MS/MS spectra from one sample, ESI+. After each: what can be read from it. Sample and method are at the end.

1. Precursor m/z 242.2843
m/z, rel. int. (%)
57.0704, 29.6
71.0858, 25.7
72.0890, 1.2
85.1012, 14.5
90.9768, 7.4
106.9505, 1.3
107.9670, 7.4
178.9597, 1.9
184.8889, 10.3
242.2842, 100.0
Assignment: Ion formula C16H36N+; adduct and structure open. This scan alone may not settle the call. Estimated probability 0.95. RT 5.0 min.
Peaks:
  242.2842 C16H36N+ precursor
  85.1012 C6H13+
  71.0858 C5H11+
  57.0704 C4H9+

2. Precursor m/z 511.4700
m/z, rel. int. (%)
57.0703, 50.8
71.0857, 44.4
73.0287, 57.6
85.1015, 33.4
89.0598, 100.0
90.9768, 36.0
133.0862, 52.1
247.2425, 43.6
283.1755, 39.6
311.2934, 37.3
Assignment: Fragments with one fitting formula: 89.0598 C4H9O2+, 85.1015 C6H13+, 73.0287 C3H5O2+, 71.0857 C5H11+, 57.0703 C4H9+. Possible markers: 89.0598 (polyethylene glycol unit). RT 5.0 min.

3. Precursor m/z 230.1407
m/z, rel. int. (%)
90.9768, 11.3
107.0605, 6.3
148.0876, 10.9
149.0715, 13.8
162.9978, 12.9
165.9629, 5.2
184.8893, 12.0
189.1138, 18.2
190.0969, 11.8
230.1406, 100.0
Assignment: Ion formula probably C12H16N5+. RT 5.1 min.

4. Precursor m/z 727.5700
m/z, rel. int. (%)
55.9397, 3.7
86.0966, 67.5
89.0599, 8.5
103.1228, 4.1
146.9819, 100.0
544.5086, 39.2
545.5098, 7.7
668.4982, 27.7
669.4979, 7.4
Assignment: Likely formula C39H81N2O6P ([M+Na]+, ion C39H81N2NaO6P+). Estimated probability 0.89. RT 5.1 min.
Peaks:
  669.4979 C35H71N2NaO6P+ (loss of C4H10)
  668.4982 C36H72NNaO6P+ (loss of C3H9N)
  146.9819 C2H5NaO4P+
  103.1228 C5H15N2+
  86.0966 C5H12N+

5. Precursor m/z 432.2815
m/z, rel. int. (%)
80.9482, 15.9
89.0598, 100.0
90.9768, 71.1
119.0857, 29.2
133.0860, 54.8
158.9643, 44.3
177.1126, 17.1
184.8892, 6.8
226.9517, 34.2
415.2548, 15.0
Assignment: [M+NH4]+ of C18H38O10, probably Nonaethylene glycol, OCCOCCOCCOCCOCCOCCOCCOCCOCCO. Class: Organooxygen compounds. Estimated probability 0.88. RT 5.1 min.
Peaks:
  415.2548 C18H39O10+ (loss of NH3)
  177.1126 C8H17O4+
  133.0860 C6H13O3+
  119.0857 C9H11+
  89.0598 C4H9O2+
Candidates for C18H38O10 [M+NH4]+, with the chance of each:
  Nonaethylene glycol, OCCOCCOCCOCCOCCOCCOCCOCCOCCO 0.88
  other 0.12

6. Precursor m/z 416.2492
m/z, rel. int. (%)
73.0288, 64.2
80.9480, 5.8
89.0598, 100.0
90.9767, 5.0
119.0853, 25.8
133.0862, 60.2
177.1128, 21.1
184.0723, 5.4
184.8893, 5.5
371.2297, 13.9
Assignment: Likely formula C17H34O10 ([M+NH4]+, ion C17H38NO10+). Estimated probability 0.88. RT 5.1 min.
Peaks:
  371.2297 C16H35O9+ (loss of CH3NO)
  177.1128 C8H17O4+
  133.0862 C6H13O3+
  119.0853 C9H11+
  89.0598 C4H9O2+
  73.0288 C3H5O2+
Candidates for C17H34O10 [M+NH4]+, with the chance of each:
  O=COCCOCCOCCOCCOCCOCCOCCOCCO (in silico) 0.21
  other 0.79

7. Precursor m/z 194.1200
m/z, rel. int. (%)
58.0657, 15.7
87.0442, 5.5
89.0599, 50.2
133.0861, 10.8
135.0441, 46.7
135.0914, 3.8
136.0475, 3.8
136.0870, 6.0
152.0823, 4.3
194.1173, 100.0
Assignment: Likely formula C11H15NO2 ([M+H]+, ion C11H16NO2+). Estimated probability 0.87. RT 5.1 min.
Peaks:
  194.1173 C11H16NO2+ precursor
  136.0870 C9H12O+•
  135.0441 C8H7O2+ (loss of C3H9N)
  87.0442 C4H7O2+
  58.0657 C3H8N+

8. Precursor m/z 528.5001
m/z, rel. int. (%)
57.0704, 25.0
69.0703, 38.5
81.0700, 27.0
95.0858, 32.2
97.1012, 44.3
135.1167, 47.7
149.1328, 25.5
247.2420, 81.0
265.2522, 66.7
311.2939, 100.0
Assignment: Ranked ion formulas (unconfirmed): C32H66NO4+ 0.65. If right, neutral C32H62O4, [M+NH4]+. Under C32H66NO4+: fragment formulas: 311.2939 C20H39O2+, 265.2522 C18H33O+, 247.2420 C18H31+, 149.1328 C11H17+, 135.1167 C10H15+, 97.1012 C7H13+, 95.0858 C7H11+, 81.0700 C6H9+, 69.0703 C5H9+, 57.0704 C4H9+. RT 5.2 min.

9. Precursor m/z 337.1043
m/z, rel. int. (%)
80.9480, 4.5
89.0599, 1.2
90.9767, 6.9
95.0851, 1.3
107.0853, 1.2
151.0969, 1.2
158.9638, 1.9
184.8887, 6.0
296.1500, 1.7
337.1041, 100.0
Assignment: Ion formula probably C18H18NaO5+. This scan alone may not settle the call. RT 5.2 min.

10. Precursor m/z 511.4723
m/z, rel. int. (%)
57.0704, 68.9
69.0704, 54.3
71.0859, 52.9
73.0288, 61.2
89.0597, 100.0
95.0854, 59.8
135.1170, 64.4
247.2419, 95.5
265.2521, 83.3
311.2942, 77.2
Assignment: Ion formula probably C32H63O4+. Estimated probability 0.58. RT 5.2 min.
Peaks:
  311.2942 C20H39O2+
  265.2521 C18H33O+
  247.2419 C18H31+
  135.1170 C10H15+
  95.0854 C7H11+
  73.0288 C3H5O2+
  71.0859 C5H11+
  69.0704 C5H9+
  57.0704 C4H9+

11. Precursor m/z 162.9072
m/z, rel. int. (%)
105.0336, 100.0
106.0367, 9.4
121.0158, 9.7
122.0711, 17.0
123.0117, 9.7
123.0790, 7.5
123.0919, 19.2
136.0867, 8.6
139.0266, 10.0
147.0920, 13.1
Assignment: Not annotated. RT 5.2 min.

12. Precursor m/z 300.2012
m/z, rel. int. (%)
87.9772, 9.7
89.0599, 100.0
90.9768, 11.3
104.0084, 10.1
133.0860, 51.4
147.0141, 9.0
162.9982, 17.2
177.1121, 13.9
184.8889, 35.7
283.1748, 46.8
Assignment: [M+NH4]+ of C12H26O7, probably Hexaethylene glycol, OCCOCCOCCOCCOCCOCCO. Estimated probability 0.77. RT 5.3 min.
Peaks:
  283.1748 C12H27O7+ (loss of NH3)
  133.0860 C6H13O3+
  89.0599 C4H9O2+
Candidates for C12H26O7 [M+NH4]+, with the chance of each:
  Hexaethylene glycol, OCCOCCOCCOCCOCCOCCO 0.77
  other 0.23

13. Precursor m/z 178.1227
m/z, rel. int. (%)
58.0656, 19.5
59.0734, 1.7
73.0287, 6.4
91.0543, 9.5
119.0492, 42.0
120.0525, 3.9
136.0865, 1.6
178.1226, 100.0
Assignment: Ion formula C11H16NO+; adduct and structure open. This scan alone may not settle the call. Estimated probability 0.98. RT 5.3 min.
Peaks:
  178.1226 C11H16NO+ precursor
  119.0492 C8H7O+ (loss of C3H9N)
  91.0543 C7H7+ (loss of C4H9NO)
  58.0656 C3H8N+
Candidates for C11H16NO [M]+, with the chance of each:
  (2-formylphenyl)methyl-trimethylazanium, C[N+](C)(C)Cc1ccccc1C=O 0.07
  (3-formylphenyl)methyl-trimethylazanium, C[N+](C)(C)Cc1cccc(C=O)c1 0.04
  other 0.89

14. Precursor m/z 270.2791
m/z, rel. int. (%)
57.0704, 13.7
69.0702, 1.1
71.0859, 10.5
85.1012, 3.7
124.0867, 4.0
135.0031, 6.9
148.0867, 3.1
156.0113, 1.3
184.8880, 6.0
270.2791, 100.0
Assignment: Ion formula probably C17H36NO+. Estimated probability 0.88. RT 5.3 min.
Peaks:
  270.2791 C17H36NO+ precursor
  85.1012 C6H13+
  71.0859 C5H11+
  69.0702 C5H9+
  57.0704 C4H9+

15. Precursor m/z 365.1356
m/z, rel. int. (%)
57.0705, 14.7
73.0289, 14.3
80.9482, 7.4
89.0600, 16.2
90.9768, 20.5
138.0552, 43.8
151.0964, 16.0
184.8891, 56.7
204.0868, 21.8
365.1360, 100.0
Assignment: Ion formula probably C20H22NaO5+. This ion alone may not settle the call. RT 5.3 min.

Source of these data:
Source: Homo sapiens
Acquired on: Q Exactive
Sample: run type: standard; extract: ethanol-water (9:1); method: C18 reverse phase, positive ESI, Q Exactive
Keywords: SEED, untargeted metabolomics, fecal
